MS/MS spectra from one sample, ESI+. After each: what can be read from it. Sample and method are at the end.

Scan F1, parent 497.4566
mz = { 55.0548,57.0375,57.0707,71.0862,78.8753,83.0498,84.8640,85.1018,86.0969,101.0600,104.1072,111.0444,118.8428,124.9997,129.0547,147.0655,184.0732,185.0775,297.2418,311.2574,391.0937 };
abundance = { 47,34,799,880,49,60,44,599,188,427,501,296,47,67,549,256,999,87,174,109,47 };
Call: Fragments with one fitting formula: 147.0655 C6H11O4+, 129.0547 C6H9O3+, 111.0444 C6H7O2+, 104.1072 C5H14NO+, 101.0600 C5H9O2+, 86.0969 C5H12N+, 85.1018 C6H13+, 83.0498 C5H7O+, 71.0862 C5H11+. Often a marker: 104.1072 (choline); isomers are possible. No formula scored well. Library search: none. RT = 22.2 min

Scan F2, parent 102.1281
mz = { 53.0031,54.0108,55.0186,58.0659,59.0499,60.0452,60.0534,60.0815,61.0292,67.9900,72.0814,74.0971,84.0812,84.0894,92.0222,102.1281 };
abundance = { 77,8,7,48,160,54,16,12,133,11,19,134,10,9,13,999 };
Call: Tentative composition C6H16N+. RT = 22.3 min

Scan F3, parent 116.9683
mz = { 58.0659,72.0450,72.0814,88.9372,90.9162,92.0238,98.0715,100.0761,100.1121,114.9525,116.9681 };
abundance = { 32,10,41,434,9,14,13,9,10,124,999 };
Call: Reads as inorganic or metal-containing ion. (p = 0.80). RT = 22.3 min

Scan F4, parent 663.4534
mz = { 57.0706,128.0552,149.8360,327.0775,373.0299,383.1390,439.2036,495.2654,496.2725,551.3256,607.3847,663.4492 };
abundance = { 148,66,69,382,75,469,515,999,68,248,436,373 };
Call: Tentative composition C42H64O4P+. This spectrum alone may not be enough to confirm it. RT = 22.3 min

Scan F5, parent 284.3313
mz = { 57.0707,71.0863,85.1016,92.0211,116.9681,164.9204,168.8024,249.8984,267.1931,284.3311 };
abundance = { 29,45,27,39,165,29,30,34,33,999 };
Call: Tentative composition C19H42N+. A better scan would help confirm this. RT = 22.2 min

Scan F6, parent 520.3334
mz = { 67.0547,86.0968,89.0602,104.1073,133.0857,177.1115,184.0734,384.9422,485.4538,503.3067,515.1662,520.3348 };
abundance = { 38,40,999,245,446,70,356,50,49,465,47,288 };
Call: Fragments with one fitting formula: 104.1073 C5H14NO+, 89.0602 C4H9O2+. Often a marker: 104.1073 (choline), 89.0602 (polyethylene glycol unit); isomers are possible. No formula scored well. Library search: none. RT = 22.2 min

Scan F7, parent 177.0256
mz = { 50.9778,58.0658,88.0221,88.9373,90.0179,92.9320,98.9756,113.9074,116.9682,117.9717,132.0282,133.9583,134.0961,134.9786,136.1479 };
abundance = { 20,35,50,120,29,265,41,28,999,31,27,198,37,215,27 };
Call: Reads as inorganic or metal-containing ion. (p = 0.80). RT = 22.3 min

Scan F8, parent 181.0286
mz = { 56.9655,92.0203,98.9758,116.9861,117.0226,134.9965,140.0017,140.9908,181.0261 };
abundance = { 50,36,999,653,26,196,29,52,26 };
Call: Likely calcium adduct ion: CaC6H9N2O2+. (p = 0.89). RT = 22.2 min

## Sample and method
Organism or sample type: Homo sapiens
MS platform: Q-Exactive MS
Study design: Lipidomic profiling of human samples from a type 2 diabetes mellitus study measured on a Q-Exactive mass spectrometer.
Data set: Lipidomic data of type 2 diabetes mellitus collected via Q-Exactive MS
Keywords: metabolomics
Accession: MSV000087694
